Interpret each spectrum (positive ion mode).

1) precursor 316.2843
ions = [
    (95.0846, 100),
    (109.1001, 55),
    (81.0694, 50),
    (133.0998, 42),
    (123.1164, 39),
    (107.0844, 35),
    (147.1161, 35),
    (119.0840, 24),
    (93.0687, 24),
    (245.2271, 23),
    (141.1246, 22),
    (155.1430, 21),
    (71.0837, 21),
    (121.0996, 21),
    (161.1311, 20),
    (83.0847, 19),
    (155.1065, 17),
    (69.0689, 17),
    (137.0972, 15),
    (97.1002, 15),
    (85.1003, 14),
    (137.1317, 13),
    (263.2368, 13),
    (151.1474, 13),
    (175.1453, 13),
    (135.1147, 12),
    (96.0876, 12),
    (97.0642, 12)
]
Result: Fragments with one fitting formula: 155.1430 C10H19O+, 81.0694 C6H9+. Retention time: 5.7 min.

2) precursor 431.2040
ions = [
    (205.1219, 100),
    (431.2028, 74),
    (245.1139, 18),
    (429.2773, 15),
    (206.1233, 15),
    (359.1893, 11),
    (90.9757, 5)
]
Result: Likely formula C22H32O7 ([M+Na]+, ion C22H32NaO7+). (p = 0.84). Retention time: 7.0 min.
Candidates for C22H32O7 [M+Na]+, with the chance of each: Anaenoic acid, CCCCCc1cccc(OC)c1C(=O)OC(C(=O)OC(C)C(=O)O)C(C)CC (0.50) | not listed (0.50)

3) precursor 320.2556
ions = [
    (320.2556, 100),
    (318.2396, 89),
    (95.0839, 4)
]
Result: Tentative composition C18H35NNaO2+. Retention time: 6.4 min.

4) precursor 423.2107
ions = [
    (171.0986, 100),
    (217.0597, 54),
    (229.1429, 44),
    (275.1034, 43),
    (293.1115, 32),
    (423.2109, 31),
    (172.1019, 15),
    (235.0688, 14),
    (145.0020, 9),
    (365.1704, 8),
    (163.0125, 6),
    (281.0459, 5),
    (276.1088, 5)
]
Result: Fragment formulas: 217.0597 C7H15NaO4P+, 171.0986 C7H16NaO3+. Likely formula C17H37O8P ([M+Na]+, ion C17H37NaO8P+). (p = 0.72). Retention time: 4.5 min.

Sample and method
Source given for the study: Marine Sediment
Mass spectrometer: impact
Material: marine reef sediment
Extract: 50% methanol
Method: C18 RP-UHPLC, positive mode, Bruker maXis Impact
Dataset: SEED Sediment Samples Dec 2018
MassIVE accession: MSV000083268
